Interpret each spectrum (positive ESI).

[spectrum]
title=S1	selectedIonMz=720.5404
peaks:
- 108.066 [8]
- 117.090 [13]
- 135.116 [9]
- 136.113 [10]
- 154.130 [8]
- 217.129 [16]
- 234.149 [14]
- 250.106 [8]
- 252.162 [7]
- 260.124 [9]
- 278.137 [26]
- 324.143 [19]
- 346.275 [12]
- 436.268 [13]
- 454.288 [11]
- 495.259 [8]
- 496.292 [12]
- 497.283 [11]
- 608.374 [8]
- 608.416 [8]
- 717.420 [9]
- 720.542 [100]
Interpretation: Small ions: 135.116 C10H15+, 108.066 C3H10NO3+. Formula: undetermined. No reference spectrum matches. RT 563 s.

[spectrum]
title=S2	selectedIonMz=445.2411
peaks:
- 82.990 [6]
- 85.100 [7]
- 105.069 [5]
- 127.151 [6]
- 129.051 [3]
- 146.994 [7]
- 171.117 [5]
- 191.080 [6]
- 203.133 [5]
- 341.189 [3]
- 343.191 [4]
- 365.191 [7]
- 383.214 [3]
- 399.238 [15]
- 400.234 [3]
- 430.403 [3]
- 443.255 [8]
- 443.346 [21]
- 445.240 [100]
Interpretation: Small ions: 171.117 C13H15+, 105.069 C8H9+, 85.100 C6H13+. Formula: undetermined. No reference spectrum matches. RT 565 s.

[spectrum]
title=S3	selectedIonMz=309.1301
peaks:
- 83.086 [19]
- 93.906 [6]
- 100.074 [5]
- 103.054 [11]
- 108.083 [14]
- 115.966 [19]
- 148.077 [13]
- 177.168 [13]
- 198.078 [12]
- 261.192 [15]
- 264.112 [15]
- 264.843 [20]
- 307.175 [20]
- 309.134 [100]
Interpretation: Small ions: 103.054 C8H7+, 83.086 C6H11+. Formula: undetermined. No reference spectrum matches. RT 566 s.

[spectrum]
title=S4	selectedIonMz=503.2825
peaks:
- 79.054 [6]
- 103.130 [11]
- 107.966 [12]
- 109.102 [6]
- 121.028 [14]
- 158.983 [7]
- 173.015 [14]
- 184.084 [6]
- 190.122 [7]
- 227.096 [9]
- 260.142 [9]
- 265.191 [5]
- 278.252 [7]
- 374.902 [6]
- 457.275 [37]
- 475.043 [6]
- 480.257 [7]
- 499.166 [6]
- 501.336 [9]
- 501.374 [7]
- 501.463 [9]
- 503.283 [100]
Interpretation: Neutral losses: CH2O2 to 457.275. Small ions: 109.102 C8H13+, 79.054 C6H7+. Formula: undetermined. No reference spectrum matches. RT 568 s.

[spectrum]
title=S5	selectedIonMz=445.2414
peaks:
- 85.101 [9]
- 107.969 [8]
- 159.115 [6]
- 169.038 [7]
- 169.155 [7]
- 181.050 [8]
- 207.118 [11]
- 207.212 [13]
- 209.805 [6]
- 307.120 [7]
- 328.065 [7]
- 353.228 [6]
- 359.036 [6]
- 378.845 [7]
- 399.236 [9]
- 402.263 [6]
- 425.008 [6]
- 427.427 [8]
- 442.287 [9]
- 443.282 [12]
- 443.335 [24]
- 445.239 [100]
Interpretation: Neutral losses: CH2O2 to 399.236. Small ions: 85.101 C6H13+. Formula: undetermined. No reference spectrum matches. RT 569 s.

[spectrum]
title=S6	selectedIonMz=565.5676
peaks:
- 101.094 [2]
- 157.121 [2]
- 159.050 [3]
- 231.102 [2]
- 233.180 [2]
- 262.801 [3]
- 281.297 [28]
- 282.280 [83] <C18H36NO+>
- 283.283 [11]
- 284.297 [3]
- 299.307 [40] <C18H39N2O+>
- 300.312 [6]
- 301.201 [3]
- 301.304 [2]
- 309.328 [22] <C20H41N2+>
- 310.311 [100] <C20H40NO+>
- 311.314 [25]
- 327.337 [33] <C20H43N2O+>
- 328.342 [14]
- 548.554 [3]
- 562.320 [3]
- 565.567 [68] <C36H73N2O2+ (precursor)>
Interpretation: [M+H]+ of C36H72N2O2; probably N-[2-(hexadecanoylamino)ethyl]octadecanamide, CCCCCCCCCCCCCCCCCC(=O)NCCNC(=O)CCCCCCCCCCCCCCC or a near isomer. RT 570 s.
Possible structures for C36H72N2O2 [M+H]+ (probability): N-[2-(hexadecanoylamino)ethyl]octadecanamide, CCCCCCCCCCCCCCCCCC(=O)NCCNC(=O)CCCCCCCCCCCCCCC (72%); something else (28%)

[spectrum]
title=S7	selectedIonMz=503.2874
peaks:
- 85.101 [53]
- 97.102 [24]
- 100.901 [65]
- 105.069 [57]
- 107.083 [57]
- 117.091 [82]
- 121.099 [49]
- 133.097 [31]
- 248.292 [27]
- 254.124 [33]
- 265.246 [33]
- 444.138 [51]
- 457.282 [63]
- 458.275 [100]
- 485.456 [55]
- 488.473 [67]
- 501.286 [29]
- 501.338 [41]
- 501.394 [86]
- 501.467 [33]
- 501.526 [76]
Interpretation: Neutral losses: CH2O2 to 457.282. Small ions: 117.091 C6H13O2+, 97.102 C7H13+, 85.101 C6H13+. Formula: undetermined. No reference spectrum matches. RT 570 s.

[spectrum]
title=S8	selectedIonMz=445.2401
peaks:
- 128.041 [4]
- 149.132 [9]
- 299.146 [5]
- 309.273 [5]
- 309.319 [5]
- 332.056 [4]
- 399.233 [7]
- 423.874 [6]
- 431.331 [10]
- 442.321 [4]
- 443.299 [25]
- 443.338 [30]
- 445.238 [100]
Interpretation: Neutral losses: CH2O2 to 399.233. Small ions: 149.132 C11H17+. Formula: undetermined. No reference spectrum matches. RT 572 s.

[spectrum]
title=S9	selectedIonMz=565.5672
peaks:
- 281.296 [23] <C18H37N2+>
- 282.280 [100] <C18H36NO+>
- 283.284 [16]
- 299.306 [34] <C18H39N2O+>
- 300.309 [6]
- 309.327 [23] <C20H41N2+>
- 310.311 [95] <C20H40NO+>
- 311.315 [21]
- 327.338 [31] <C20H43N2O+>
- 328.341 [6]
- 565.568 [78] <C36H73N2O2+ (precursor)>
Interpretation: [M+H]+ of C36H72N2O2; probably N-[2-(hexadecanoylamino)ethyl]octadecanamide, CCCCCCCCCCCCCCCCCC(=O)NCCNC(=O)CCCCCCCCCCCCCCC or a near isomer. Likely class: Fatty Acyls. RT 576 s.
Possible structures for C36H72N2O2 [M+H]+ (probability): N-[2-(hexadecanoylamino)ethyl]octadecanamide, CCCCCCCCCCCCCCCCCC(=O)NCCNC(=O)CCCCCCCCCCCCCCC (73%); something else (27%)

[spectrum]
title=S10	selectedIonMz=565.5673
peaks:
- 281.296 [25] <C18H37N2+>
- 282.280 [100] <C18H36NO+>
- 283.283 [21]
- 299.306 [39] <C18H39N2O+>
- 300.310 [7]
- 309.327 [28] <C20H41N2+>
- 310.311 [97] <C20H40NO+>
- 311.314 [21]
- 312.318 [2]
- 327.338 [37] <C20H43N2O+>
- 328.339 [6]
- 565.567 [91] <C36H73N2O2+ (precursor)>
Interpretation: [M+H]+ of C36H72N2O2; probably N-[2-(hexadecanoylamino)ethyl]octadecanamide, CCCCCCCCCCCCCCCCCC(=O)NCCNC(=O)CCCCCCCCCCCCCCC or a near isomer. RT 577 s.
Possible structures for C36H72N2O2 [M+H]+ (probability): N-[2-(hexadecanoylamino)ethyl]octadecanamide, CCCCCCCCCCCCCCCCCC(=O)NCCNC(=O)CCCCCCCCCCCCCCC (73%); something else (27%)

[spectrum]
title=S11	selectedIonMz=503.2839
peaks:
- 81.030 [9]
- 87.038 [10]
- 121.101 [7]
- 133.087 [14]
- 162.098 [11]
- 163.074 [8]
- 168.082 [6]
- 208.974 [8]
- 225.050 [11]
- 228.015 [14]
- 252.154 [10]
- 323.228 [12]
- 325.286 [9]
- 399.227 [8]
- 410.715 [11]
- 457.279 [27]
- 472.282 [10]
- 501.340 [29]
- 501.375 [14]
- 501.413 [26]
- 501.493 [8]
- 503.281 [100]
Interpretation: Neutral losses: CH2O2 to 457.279. Small ions: 121.101 C9H13+. Formula: undetermined. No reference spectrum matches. RT 578 s.

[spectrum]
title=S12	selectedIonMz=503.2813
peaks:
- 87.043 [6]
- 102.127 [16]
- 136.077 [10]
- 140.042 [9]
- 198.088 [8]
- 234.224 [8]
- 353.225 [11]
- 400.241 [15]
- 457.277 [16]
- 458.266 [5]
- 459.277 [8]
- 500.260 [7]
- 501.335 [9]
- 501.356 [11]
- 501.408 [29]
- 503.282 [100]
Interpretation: Neutral losses: CH2O2 to 457.277. Small ions: 102.127 C6H16N+, 87.043 C4H7O2+. Formula: undetermined. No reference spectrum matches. RT 582 s.

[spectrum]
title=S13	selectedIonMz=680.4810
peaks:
- 147.117 [3]
- 251.048 [11]
- 307.109 [3]
- 327.079 [27]
- 328.085 [4]
- 383.143 [23]
- 384.142 [5]
- 439.203 [43] <C26H32O4P+>
- 440.211 [10] <C26H33O4P+•>
- 495.267 [80] <C30H40O4P+>
- 496.269 [21]
- 497.275 [5]
- 551.330 [14] <C34H48O4P+>
- 552.328 [7]
- 607.393 [27] <C38H56O4P+>
- 608.397 [13]
- 609.397 [3]
- 663.454 [100] <C42H64O4P+>
- 664.457 [46]
- 665.456 [11] <C41H64NO4P+•>
- 677.406 [5]
Interpretation: [M+NH4]+ of C42H63O4P; probably Tris(2,4-di-tert-butylphenyl)phosphate, CC(C)(C)c1ccc(OP(=O)(Oc2ccc(C(C)(C)C)cc2C(C)(C)C)Oc2ccc(C(C)(C)C)cc2C(C)(C)C)c(C(C)(C)C)c1 or a near isomer. RT 587 s.
Possible structures for C42H63O4P [M+NH4]+ (probability): Tris(2,4-di-tert-butylphenyl)phosphate, CC(C)(C)c1ccc(OP(=O)(Oc2ccc(C(C)(C)C)cc2C(C)(C)C)Oc2ccc(C(C)(C)C)cc2C(C)(C)C)c(C(C)(C)C)c1 (39%); something else (61%)

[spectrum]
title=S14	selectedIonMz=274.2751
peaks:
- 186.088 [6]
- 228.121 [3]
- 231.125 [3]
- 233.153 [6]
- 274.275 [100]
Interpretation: Ion formula probably C16H36NO2+. RT 594 s.

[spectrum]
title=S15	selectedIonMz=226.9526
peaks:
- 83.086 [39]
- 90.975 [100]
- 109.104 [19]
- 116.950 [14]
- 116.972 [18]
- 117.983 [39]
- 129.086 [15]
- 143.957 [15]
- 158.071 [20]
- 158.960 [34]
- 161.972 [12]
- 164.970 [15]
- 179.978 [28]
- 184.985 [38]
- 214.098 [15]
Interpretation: Reads as inorganic or metal-containing ion. This scan alone may not settle the call. RT 594 s.

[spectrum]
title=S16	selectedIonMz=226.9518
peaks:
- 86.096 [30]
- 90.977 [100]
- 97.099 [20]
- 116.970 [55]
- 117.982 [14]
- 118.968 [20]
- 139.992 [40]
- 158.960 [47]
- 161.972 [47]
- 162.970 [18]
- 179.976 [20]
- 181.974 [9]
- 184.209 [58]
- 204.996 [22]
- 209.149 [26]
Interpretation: Reads as inorganic or metal-containing ion. This scan alone may not settle the call. RT 596 s.

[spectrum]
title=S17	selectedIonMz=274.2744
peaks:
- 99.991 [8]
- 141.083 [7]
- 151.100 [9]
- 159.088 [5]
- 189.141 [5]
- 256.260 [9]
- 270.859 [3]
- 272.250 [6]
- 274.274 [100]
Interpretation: Ion formula probably C16H36NO2+. RT 596 s.

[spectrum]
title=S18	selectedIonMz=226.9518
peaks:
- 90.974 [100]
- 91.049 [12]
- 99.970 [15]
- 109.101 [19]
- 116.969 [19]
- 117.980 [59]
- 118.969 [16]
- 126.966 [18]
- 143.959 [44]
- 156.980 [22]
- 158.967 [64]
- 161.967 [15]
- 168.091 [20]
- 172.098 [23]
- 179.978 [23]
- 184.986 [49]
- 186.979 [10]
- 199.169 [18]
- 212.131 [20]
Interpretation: Reads as inorganic or metal-containing ion. RT 597 s.

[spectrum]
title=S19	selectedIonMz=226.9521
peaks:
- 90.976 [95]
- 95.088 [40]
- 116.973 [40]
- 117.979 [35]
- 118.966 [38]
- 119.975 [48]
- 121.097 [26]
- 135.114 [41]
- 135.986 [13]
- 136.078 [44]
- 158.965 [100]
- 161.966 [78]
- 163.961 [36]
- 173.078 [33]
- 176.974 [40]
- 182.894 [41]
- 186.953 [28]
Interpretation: Reads as inorganic or metal-containing ion. This scan alone may not settle the call. RT 598 s.

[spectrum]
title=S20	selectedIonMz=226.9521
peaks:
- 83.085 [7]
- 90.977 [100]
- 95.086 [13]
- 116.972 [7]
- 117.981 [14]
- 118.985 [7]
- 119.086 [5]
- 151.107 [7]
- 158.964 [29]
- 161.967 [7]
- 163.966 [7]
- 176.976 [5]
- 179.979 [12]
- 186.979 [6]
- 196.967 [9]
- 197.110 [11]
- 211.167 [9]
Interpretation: Reads as inorganic or metal-containing ion. RT 599 s.

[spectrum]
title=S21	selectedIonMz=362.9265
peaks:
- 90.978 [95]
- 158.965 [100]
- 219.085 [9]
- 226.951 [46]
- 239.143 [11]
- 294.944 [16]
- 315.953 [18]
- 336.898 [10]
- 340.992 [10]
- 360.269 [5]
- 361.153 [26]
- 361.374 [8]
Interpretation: Reads as inorganic or metal-containing ion. RT 601 s.

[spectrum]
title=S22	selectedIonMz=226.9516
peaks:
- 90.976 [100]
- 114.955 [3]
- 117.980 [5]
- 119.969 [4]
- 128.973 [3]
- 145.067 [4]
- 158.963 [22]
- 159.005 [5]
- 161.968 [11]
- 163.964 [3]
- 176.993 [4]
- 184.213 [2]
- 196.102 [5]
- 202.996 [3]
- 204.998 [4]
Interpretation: Reads as inorganic or metal-containing ion. RT 602 s.

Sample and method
Acquired on: maXis
Run type: blank
Project: AMG 500 09202016
Keywords: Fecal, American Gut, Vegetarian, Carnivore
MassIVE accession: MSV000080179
